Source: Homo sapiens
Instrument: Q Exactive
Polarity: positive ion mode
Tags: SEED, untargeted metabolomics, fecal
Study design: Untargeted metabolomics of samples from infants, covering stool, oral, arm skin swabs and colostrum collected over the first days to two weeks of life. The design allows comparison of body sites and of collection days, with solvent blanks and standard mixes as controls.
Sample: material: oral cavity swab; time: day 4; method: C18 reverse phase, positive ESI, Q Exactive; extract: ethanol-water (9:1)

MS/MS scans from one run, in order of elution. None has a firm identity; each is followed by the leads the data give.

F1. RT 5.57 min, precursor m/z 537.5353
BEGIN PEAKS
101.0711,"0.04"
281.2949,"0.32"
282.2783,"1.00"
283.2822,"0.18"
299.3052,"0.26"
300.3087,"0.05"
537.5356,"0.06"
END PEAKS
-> [M+H]+ of C34H68N2O2; a weak lead is N-[2-(hexadecanoylamino)ethyl]hexadecanamide, CCCCCCCCCCCCCCCC(=O)NCCNC(=O)CCCCCCCCCCCCCCC or something close to it. Likely class: Fatty Acyls.
Peaks: m/z 537.5356 precursor | m/z 299.3052 C18H39N2O+ | m/z 282.2783 C18H36NO+ | m/z 281.2949 C18H37N2+
Chance of each structure for C34H68N2O2 [M+H]+: N-[2-(hexadecanoylamino)ethyl]hexadecanamide, CCCCCCCCCCCCCCCC(=O)NCCNC(=O)CCCCCCCCCCCCCCC, p=68% | not listed, p=32%

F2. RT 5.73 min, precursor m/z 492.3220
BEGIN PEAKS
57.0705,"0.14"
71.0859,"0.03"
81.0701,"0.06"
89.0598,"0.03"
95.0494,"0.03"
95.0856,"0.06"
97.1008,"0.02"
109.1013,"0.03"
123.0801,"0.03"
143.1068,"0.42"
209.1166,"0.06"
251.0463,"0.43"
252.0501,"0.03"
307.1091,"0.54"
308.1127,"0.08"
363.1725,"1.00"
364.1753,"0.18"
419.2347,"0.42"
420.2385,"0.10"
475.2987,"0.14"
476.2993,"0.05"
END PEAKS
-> Tentatively bis(2,4-ditert-butylphenyl) hydrogen phosphate, CC(C)(C)c1ccc(OP(=O)(O)Oc2ccc(C(C)(C)C)cc2C(C)(C)C)c(C(C)(C)C)c1 (C28H43O4P, [M+NH4]+). Likely class: Organic phosphoric acids and derivatives.
Peaks: m/z 475.2987 C28H44O4P+ loss of NH3 | m/z 419.2347 C24H36O4P+ loss of C4H11N | m/z 363.1725 C20H28O4P+ | m/z 307.1091 C16H20O4P+ | m/z 251.0463 C12H12O4P+ | m/z 95.0856 C7H11+ | m/z 81.0701 C6H9+ | m/z 57.0705 C4H9+
Chance of each structure for C28H43O4P [M+NH4]+: bis(2,4-ditert-butylphenyl) hydrogen phosphate, CC(C)(C)c1ccc(OP(=O)(O)Oc2ccc(C(C)(C)C)cc2C(C)(C)C)c(C(C)(C)C)c1, p=62% | bis(2,6-ditert-butylphenyl) hydrogen phosphate, CC(C)(C)c1cccc(C(C)(C)C)c1OP(=O)(O)Oc1c(C(C)(C)C)cccc1C(C)(C)C, p=4% | bis(3,5-ditert-butylphenyl) hydrogen phosphate, CC(C)(C)c1cc(OP(=O)(O)Oc2cc(C(C)(C)C)cc(C(C)(C)C)c2)cc(C(C)(C)C)c1, p=3% | not listed, p=31%

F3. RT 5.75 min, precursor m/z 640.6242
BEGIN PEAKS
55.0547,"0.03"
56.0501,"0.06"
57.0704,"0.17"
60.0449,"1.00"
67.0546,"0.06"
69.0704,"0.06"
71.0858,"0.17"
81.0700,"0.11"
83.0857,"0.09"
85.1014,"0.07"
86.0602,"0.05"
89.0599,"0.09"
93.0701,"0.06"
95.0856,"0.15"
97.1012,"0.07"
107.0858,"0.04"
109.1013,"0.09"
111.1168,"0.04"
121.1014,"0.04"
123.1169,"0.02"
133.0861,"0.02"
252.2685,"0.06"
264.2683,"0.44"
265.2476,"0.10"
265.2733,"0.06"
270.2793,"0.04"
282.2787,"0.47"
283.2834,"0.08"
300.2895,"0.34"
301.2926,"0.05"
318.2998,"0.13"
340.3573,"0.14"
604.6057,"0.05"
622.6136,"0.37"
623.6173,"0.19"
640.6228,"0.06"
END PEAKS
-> Tentatively the lipid Cer 40:0;O3 (C40H81NO4, [M+H]+).
Peaks: m/z 640.6228 precursor | m/z 622.6136 C40H80NO3+ loss of H2O | m/z 604.6057 C40H78NO2+ loss of 2 H2O | m/z 340.3573 C22H46NO+ | m/z 318.2998 C18H40NO3+ | m/z 300.2895 C18H38NO2+ | m/z 282.2787 C18H36NO+ | m/z 270.2793 C17H36NO+ | m/z 264.2683 C18H34N+ | m/z 252.2685 C17H34N+ | m/z 121.1014 C9H13+ | m/z 109.1013 C8H13+ | m/z 107.0858 C8H11+ | m/z 97.1012 C7H13+ | m/z 95.0856 C7H11+ | m/z 93.0701 C7H9+ | m/z 86.0602 C4H8NO+ | m/z 85.1014 C6H13+ | m/z 83.0857 C6H11+ | m/z 81.0700 C6H9+ | m/z 71.0858 C5H11+ | m/z 69.0704 C5H9+ | m/z 67.0546 C5H7+ | m/z 60.0449 C2H6NO+ | m/z 57.0704 C4H9+ | m/z 56.0501 C3H6N+

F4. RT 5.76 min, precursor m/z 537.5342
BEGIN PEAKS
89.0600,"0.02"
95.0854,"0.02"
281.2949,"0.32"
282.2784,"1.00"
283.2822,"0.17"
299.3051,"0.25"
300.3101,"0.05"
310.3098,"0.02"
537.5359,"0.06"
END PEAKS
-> [M+H]+ of C34H68N2O2; a weak lead is N-[2-(hexadecanoylamino)ethyl]hexadecanamide, CCCCCCCCCCCCCCCC(=O)NCCNC(=O)CCCCCCCCCCCCCCC or something close to it. Likely class: Fatty Acyls.
Peaks: m/z 537.5359 precursor | m/z 299.3051 C18H39N2O+ | m/z 282.2784 C18H36NO+ | m/z 281.2949 C18H37N2+
Chance of each structure for C34H68N2O2 [M+H]+: N-[2-(hexadecanoylamino)ethyl]hexadecanamide, CCCCCCCCCCCCCCCC(=O)NCCNC(=O)CCCCCCCCCCCCCCC, p=68% | not listed, p=32%

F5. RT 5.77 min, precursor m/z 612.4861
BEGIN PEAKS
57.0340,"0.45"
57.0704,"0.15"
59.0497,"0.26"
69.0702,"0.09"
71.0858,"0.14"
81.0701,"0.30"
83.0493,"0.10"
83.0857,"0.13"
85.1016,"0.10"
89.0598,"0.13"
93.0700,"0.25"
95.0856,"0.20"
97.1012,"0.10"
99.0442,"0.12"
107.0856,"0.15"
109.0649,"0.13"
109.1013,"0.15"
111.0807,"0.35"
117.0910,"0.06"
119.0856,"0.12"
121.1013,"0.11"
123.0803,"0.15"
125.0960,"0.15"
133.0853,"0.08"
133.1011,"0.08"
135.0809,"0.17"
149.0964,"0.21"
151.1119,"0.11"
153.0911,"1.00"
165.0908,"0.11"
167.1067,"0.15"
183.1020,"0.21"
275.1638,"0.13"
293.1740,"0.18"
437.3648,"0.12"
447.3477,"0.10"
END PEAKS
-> Ion C35H66NO7+, likely [M+NH4]+ of C35H62O7; structure open. This scan alone may not settle the call.
Peaks: m/z 437.3648 C27H49O4+ | m/z 293.1740 C17H25O4+ | m/z 275.1638 C17H23O3+ | m/z 183.1020 C10H15O3+ | m/z 167.1067 C10H15O2+ | m/z 165.0908 C10H13O2+ | m/z 153.0911 C9H13O2+ | m/z 151.1119 C10H15O+ | m/z 149.0964 C10H13O+ | m/z 135.0809 C9H11O+ | m/z 133.1011 C10H13+ | m/z 125.0960 C8H13O+ | m/z 123.0803 C8H11O+ | m/z 121.1013 C9H13+ | m/z 119.0856 C9H11+ | m/z 117.0910 C6H13O2+ | m/z 111.0807 C7H11O+ | m/z 109.1013 C8H13+ | m/z 109.0649 C7H9O+ | m/z 107.0856 C8H11+ | m/z 99.0442 C5H7O2+ | m/z 97.1012 C7H13+ | m/z 95.0856 C7H11+ | m/z 93.0700 C7H9+ | m/z 85.1016 C6H13+ | m/z 83.0857 C6H11+ | m/z 83.0493 C5H7O+ | m/z 81.0701 C6H9+ | m/z 71.0858 C5H11+ | m/z 69.0702 C5H9+ | m/z 59.0497 C3H7O+ | m/z 57.0704 C4H9+ | m/z 57.0340 C3H5O+

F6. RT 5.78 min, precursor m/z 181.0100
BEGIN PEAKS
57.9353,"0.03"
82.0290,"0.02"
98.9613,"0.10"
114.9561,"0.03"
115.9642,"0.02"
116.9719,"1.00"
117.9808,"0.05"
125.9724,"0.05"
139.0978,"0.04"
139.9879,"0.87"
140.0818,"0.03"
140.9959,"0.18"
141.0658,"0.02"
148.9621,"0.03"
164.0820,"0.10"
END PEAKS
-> Reads as inorganic or metal-containing ion. This scan alone may not settle the call.

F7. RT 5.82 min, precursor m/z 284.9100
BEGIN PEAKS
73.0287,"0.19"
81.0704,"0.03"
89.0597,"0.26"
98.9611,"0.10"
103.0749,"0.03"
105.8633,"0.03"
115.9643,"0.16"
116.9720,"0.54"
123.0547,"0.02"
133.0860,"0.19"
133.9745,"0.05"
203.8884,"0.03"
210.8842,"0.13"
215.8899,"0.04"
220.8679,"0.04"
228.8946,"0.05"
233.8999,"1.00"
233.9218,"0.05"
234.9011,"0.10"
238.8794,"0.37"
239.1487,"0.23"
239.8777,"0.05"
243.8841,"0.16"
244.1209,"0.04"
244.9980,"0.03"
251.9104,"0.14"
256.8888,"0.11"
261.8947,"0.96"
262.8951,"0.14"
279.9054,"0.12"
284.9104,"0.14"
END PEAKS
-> Reads as inorganic or metal-containing ion.

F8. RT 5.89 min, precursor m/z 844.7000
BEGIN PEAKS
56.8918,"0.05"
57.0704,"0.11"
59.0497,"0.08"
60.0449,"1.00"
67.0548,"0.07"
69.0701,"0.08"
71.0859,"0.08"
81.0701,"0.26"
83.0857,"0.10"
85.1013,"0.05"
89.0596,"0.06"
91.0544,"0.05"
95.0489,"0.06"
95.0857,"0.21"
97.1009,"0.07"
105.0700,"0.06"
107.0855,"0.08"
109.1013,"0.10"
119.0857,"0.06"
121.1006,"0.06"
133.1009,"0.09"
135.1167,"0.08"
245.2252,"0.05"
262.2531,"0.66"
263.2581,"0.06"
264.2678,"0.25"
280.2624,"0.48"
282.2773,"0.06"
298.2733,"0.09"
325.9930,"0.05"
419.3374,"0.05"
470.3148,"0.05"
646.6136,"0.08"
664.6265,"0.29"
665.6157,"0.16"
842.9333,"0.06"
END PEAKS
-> Fragments with one fitting formula: 135.1167 C10H15+, 133.1009 C10H13+, 121.1006 C9H13+, 119.0857 C9H11+, 109.1013 C8H13+, 107.0855 C8H11+, 105.0700 C8H9+, 97.1009 C7H13+, 95.0857 C7H11+, 89.0596 C4H9O2+, 83.0857 C6H11+, 81.0701 C6H9+, 71.0859 C5H11+, 69.0701 C5H9+, 67.0548 C5H7+, 60.0449 C2H6NO+, 59.0497 C3H7O+, 57.0704 C4H9+. No formula scored well. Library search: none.

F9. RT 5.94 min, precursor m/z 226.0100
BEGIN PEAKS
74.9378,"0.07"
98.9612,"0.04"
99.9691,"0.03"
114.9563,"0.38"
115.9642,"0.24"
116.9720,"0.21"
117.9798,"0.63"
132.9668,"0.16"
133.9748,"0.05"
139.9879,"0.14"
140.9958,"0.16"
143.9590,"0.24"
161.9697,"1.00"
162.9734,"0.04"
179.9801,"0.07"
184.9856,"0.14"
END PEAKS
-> Reads as inorganic or metal-containing ion.

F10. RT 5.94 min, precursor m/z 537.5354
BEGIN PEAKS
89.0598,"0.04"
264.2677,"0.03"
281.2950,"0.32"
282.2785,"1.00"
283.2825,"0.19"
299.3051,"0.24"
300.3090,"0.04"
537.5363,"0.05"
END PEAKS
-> [M+H]+ of C34H68N2O2; a weak lead is N-[2-(hexadecanoylamino)ethyl]hexadecanamide, CCCCCCCCCCCCCCCC(=O)NCCNC(=O)CCCCCCCCCCCCCCC or something close to it. Likely class: Fatty Acyls.
Peaks: m/z 537.5363 precursor | m/z 299.3051 C18H39N2O+ | m/z 282.2785 C18H36NO+ | m/z 281.2950 C18H37N2+
Chance of each structure for C34H68N2O2 [M+H]+: N-[2-(hexadecanoylamino)ethyl]hexadecanamide, CCCCCCCCCCCCCCCC(=O)NCCNC(=O)CCCCCCCCCCCCCCC, p=68% | not listed, p=32%

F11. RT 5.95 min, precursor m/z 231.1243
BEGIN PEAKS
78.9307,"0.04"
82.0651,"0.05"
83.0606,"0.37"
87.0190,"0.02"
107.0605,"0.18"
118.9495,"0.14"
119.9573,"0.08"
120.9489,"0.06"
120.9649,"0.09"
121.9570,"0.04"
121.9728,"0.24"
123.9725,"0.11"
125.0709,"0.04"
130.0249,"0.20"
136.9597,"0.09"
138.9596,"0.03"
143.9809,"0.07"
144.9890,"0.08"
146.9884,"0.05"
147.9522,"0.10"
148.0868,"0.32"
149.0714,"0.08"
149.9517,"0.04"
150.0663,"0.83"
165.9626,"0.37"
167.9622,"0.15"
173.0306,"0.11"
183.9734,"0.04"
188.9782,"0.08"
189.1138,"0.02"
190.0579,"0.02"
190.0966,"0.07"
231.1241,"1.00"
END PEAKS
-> Ion C12H15N4O+, likely [M+H]+ of C12H14N4O; structure open. This scan alone may not settle the call.
Peaks: m/z 231.1241 precursor | m/z 190.0966 C10H12N3O+ loss of C2H3N | m/z 150.0663 C7H8N3O+ loss of C5H7N | m/z 149.0714 C8H9N2O+ loss of C4H6N2 | m/z 148.0868 C8H10N3+ loss of C4H5NO | m/z 125.0709 C6H9N2O+ | m/z 107.0605 C6H7N2+ | m/z 83.0606 C4H7N2+ | m/z 82.0651 C5H8N+

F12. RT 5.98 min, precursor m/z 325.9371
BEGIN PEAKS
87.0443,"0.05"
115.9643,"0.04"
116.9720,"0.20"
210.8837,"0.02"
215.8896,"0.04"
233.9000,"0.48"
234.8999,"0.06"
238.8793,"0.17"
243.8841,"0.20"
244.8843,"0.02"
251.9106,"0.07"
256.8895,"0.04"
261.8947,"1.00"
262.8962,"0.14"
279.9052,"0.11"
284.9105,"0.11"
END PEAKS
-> Reads as inorganic or metal-containing ion.

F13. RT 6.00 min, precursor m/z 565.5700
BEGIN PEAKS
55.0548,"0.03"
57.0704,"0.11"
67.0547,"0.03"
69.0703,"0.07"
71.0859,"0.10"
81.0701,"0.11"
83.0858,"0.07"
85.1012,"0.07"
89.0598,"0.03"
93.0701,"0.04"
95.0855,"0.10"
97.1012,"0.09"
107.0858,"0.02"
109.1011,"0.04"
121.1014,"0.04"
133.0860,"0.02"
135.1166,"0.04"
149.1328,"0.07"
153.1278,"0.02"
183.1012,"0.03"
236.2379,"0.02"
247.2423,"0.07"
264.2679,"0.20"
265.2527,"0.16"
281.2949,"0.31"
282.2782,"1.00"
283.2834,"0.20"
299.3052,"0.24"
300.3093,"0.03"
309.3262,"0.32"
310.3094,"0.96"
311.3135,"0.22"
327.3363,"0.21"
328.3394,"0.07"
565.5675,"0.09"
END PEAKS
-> Likely N-[2-(hexadecanoylamino)ethyl]octadecanamide, CCCCCCCCCCCCCCCCCC(=O)NCCNC(=O)CCCCCCCCCCCCCCC or a close isomer (C36H72N2O2, [M+H]+).
Peaks: m/z 565.5675 precursor | m/z 327.3363 C20H43N2O+ | m/z 310.3094 C20H40NO+ | m/z 309.3262 C20H41N2+ | m/z 299.3052 C18H39N2O+ | m/z 282.2782 C18H36NO+ | m/z 281.2949 C18H37N2+ | m/z 265.2527 C18H33O+ | m/z 264.2679 C18H34N+ | m/z 247.2423 C18H31+ | m/z 149.1328 C11H17+ | m/z 97.1012 C7H13+ | m/z 95.0855 C7H11+ | m/z 93.0701 C7H9+ | m/z 85.1012 C6H13+ | m/z 83.0858 C6H11+ | m/z 81.0701 C6H9+ | m/z 71.0859 C5H11+ | m/z 69.0703 C5H9+ | m/z 57.0704 C4H9+
Chance of each structure for C36H72N2O2 [M+H]+: N-[2-(hexadecanoylamino)ethyl]octadecanamide, CCCCCCCCCCCCCCCCCC(=O)NCCNC(=O)CCCCCCCCCCCCCCC, p=71% | not listed, p=29%

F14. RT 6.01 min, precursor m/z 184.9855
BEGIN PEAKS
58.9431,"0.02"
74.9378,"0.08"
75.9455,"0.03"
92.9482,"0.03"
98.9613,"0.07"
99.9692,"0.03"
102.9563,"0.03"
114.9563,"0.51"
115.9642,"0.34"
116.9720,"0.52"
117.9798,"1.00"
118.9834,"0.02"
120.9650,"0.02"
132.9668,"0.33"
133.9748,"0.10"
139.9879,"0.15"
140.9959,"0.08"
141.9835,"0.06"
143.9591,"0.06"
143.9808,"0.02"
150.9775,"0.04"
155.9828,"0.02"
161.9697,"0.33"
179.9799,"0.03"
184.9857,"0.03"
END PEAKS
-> Reads as inorganic or metal-containing ion.

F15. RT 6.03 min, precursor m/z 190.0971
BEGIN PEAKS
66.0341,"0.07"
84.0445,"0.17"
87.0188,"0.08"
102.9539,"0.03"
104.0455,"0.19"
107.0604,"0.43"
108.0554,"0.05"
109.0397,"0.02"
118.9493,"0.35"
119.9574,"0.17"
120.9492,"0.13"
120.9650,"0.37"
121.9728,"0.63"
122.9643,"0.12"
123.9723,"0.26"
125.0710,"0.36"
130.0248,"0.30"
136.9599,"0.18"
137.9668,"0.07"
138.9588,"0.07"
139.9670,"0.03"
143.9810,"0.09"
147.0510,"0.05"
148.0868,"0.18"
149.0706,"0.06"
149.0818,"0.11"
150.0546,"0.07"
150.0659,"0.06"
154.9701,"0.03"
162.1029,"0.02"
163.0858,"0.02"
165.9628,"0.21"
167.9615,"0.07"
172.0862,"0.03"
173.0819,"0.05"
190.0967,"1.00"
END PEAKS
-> Ion C10H12N3O+, likely [M+H]+ of C10H11N3O; structure open. Some main peaks are unassigned, so the spectrum may be mixed.

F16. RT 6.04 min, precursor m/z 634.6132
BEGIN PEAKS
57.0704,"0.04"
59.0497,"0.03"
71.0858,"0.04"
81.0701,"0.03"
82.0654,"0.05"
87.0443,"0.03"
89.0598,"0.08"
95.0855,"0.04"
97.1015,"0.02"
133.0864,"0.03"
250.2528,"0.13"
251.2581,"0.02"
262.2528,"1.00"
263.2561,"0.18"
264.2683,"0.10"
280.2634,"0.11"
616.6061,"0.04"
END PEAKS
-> Tentatively the lipid Cer 41:2;O2 (C41H79NO3, [M+H]+).
Peaks: m/z 616.6061 C41H78NO2+ loss of H2O | m/z 280.2634 C18H34NO+ | m/z 264.2683 C18H34N+ | m/z 262.2528 C18H32N+ | m/z 250.2528 C17H32N+ | m/z 95.0855 C7H11+ | m/z 82.0654 C5H8N+ | m/z 71.0858 C5H11+ | m/z 57.0704 C4H9+
